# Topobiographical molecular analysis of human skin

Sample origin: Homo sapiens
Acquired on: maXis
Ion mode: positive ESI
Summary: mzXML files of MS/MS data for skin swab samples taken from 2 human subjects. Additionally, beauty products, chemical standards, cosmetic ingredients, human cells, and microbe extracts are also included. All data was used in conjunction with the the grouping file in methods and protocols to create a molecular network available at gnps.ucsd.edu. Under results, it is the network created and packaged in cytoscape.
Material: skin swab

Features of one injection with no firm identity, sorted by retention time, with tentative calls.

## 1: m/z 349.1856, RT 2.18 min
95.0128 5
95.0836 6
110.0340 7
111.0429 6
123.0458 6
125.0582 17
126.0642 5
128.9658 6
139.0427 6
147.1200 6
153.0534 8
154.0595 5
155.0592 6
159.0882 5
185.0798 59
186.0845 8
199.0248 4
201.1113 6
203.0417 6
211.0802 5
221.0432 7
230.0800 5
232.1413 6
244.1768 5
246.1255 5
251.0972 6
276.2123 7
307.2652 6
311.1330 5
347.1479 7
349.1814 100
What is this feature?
Tentatively heptaethylene glycol, OCCOCCOCCOCCOCCOCCOCCO (C14H30O8, [M+Na]+). This ion alone may not settle the call.

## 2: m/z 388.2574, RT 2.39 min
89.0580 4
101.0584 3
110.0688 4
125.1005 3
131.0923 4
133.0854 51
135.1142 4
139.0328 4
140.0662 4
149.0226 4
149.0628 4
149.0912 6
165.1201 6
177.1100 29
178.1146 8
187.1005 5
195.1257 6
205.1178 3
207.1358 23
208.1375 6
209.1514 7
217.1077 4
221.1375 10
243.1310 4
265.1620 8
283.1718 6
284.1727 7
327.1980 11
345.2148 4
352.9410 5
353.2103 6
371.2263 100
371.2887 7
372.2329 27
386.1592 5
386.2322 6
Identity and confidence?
Neutral losses: NH3 to 371.2263. Fragment formulas: 371.2263 C16H35O9+, 177.1100 C8H17O4+, 133.0854 C6H13O3+. [M+NH4]+ of C16H34O9, probably Octaethylene glycol, OCCOCCOCCOCCOCCOCCOCCOCCO. Class: Organooxygen compounds.
Structure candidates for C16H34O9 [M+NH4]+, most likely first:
  Octaethylene glycol, OCCOCCOCCOCCOCCOCCOCCOCCO: 79%
  other: 21%

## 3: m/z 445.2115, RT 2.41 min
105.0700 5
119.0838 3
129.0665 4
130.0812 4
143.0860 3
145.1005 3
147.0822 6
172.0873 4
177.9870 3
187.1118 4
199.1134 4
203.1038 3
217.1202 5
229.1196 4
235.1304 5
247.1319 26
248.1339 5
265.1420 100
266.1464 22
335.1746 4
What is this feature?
Main product ions: 265.1420 C15H21O4+, 247.1319 C15H19O3+. Tentatively dihydrophaseic acid 4-O-glucoside, CC(C=CC1(O)C2(C)COC1(C)CC(OC1OC(CO)C(O)C(O)C1O)C2)=CC(=O)O or a related isomer (C21H32O10, [M+H]+). Class: Prenol lipids.
Structure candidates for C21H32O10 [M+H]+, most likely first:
  dihydrophaseic acid 4-O-glucoside, CC(C=CC1(O)C2(C)COC1(C)CC(OC1OC(CO)C(O)C(O)C1O)C2)=CC(=O)O: 67%
  CC1C2(OC3OC(CO)C(O)C(O)C3O)CC34CC(=O)OC3(CC(O)C4C)C1(C)CO2: 9%
  other: 24%

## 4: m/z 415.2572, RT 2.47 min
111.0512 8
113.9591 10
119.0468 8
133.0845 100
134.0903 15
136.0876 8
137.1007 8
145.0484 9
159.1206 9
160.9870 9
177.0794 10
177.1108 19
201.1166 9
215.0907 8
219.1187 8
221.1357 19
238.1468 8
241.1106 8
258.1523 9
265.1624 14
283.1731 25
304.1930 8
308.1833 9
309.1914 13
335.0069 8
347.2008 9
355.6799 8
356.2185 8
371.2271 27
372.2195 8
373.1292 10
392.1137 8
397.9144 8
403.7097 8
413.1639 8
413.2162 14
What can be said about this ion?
Main product ions: 371.2271 C16H35O9+, 283.1731 C12H27O7+, 133.0845 C6H13O3+. [M+H]+ of C18H38O10, probably Nonaethylene glycol, OCCOCCOCCOCCOCCOCCOCCOCCOCCO.
Structure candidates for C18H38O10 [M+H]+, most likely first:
  Nonaethylene glycol, OCCOCCOCCOCCOCCOCCOCCOCCOCCO: 83%
  other: 17%

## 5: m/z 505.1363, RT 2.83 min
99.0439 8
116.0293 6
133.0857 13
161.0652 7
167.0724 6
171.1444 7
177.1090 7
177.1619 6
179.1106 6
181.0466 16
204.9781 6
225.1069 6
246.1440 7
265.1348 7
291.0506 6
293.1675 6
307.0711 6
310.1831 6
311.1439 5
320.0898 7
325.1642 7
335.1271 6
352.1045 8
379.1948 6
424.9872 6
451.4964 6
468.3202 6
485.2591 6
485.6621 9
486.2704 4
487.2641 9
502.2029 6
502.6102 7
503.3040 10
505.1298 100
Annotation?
Tentative composition C22H26NaO12+. This ion alone may not settle the call.

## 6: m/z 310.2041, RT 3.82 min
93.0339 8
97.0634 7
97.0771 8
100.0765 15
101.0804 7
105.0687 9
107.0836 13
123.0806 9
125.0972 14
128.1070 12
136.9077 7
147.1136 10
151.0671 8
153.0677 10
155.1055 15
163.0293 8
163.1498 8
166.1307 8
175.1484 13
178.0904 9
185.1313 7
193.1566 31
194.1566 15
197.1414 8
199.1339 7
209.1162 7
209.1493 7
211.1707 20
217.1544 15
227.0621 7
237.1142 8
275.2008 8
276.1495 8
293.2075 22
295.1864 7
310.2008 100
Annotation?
Tentative composition C17H28NO4+. A better scan would help confirm this.

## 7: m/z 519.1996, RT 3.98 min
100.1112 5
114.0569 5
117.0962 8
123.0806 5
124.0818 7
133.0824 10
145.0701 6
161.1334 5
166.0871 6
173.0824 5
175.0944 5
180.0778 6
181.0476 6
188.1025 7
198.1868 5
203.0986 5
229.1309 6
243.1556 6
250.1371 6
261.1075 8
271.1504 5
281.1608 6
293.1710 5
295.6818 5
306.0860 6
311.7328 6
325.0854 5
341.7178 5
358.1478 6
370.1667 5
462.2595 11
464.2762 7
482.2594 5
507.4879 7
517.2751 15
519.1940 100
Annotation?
Tentative composition C23H32N2NaO10+. This ion alone may not settle the call.

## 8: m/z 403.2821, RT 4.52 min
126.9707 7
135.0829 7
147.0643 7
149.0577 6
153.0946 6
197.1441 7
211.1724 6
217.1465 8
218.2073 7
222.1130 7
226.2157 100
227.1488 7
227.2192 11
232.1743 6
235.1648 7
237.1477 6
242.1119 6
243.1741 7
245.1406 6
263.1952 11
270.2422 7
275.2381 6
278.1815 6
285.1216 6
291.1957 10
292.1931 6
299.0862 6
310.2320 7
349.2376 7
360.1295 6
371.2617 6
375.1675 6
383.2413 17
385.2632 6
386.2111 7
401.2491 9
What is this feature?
Fragments: 263.1952 C12H27N2O4+, 226.2157 C14H28NO+. Tentative composition C20H39N2O6+.
Structure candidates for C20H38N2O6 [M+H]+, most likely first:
  CCCCCCCCCCCC(=O)NCCN(CCOCC(=O)O)CC(=O)O: 44%
  other: 56%

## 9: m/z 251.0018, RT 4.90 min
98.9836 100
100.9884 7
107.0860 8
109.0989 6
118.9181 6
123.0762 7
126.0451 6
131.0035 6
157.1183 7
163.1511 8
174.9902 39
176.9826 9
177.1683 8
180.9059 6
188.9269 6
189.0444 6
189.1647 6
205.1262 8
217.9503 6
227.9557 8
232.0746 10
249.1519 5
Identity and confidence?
[M+H]+ of C6H13Cl2O4P, probably Bis-(1-chloro-2-propyl) phosphate, CC(CCl)OP(=O)(O)OC(C)CCl.
Structure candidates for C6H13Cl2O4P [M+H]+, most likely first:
  Bis-(1-chloro-2-propyl) phosphate, CC(CCl)OP(=O)(O)OC(C)CCl: 70%
  other: 30%

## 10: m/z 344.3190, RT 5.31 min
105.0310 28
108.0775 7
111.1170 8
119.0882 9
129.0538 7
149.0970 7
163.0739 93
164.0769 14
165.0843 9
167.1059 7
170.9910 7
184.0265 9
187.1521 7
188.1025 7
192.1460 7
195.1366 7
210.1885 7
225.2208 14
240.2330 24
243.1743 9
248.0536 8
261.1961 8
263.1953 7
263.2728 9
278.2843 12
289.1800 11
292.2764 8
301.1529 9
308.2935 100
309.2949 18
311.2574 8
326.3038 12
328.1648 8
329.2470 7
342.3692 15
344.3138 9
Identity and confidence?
Main product ions: 308.2935 C20H38NO+, 278.2843 C19H36N+, 240.2330 C15H30NO+, 225.2208 C15H29O+. Tentative composition C20H42NO3+.

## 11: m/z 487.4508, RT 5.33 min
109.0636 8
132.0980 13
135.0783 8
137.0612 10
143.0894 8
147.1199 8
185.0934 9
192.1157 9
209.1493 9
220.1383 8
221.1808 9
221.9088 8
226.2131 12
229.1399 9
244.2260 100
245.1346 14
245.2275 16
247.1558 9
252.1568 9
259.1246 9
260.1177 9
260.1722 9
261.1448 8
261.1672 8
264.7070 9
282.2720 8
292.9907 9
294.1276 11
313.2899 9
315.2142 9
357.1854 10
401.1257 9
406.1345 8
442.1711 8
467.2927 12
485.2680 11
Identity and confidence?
Tentative composition C28H59N2O4+. A better scan would help confirm this.

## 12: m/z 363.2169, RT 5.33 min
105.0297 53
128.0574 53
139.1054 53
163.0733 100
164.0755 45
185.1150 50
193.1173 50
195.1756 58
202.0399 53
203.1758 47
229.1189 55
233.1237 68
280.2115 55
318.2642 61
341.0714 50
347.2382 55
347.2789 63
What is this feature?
Tentative composition C21H31O5+. A better scan would help confirm this.

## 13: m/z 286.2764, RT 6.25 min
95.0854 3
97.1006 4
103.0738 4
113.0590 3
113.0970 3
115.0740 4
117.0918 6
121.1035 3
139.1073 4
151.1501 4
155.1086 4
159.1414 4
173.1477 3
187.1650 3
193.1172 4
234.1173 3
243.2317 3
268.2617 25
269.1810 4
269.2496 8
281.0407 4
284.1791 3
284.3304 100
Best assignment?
Fragments: 268.2617 C17H34NO+, 117.0918 C6H13O2+, 115.0740 C6H11O2+, 97.1006 C7H13+. Tentative composition C17H36NO2+. Some main peaks are unassigned, so the spectrum may be mixed.

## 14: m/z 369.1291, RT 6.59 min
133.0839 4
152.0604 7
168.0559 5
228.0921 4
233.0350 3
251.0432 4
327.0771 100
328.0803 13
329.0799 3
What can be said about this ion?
Likely 2-Isopropylphenyl diphenyl phosphate, CC(C)c1ccccc1OP(=O)(Oc1ccccc1)Oc1ccccc1 or a close isomer (C21H21O4P, [M+H]+).
Structure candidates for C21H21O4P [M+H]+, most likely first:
  2-Isopropylphenyl diphenyl phosphate, CC(C)c1ccccc1OP(=O)(Oc1ccccc1)Oc1ccccc1: 43%
  diphenyl (4-propan-2-ylphenyl) phosphate, CC(C)c1ccc(OP(=O)(Oc2ccccc2)Oc2ccccc2)cc1: 11%
  diphenyl (3-propan-2-ylphenyl) phosphate, CC(C)c1cccc(OP(=O)(Oc2ccccc2)Oc2ccccc2)c1: 6%
  other: 40%

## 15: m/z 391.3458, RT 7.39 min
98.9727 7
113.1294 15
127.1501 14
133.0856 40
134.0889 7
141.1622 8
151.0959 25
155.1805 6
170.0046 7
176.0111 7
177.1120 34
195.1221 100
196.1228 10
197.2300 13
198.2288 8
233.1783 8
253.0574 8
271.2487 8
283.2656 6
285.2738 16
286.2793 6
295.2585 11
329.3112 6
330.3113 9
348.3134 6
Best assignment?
Fragment formulas: 285.2738 C18H37O2+, 195.1221 C8H19O5+, 151.0959 C6H15O4+. Tentative composition C22H47O5+.
Structure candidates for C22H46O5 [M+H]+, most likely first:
  2-[2-[2-(2-tetradecoxyethoxy)ethoxy]ethoxy]ethanol, CCCCCCCCCCCCCCOCCOCCOCCOCCO: 30%
  other: 70%

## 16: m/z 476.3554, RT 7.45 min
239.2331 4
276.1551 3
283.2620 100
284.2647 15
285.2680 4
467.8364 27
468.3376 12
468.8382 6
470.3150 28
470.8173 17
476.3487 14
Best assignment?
Tentative composition C23H51NNaO7+. This ion alone may not settle the call.
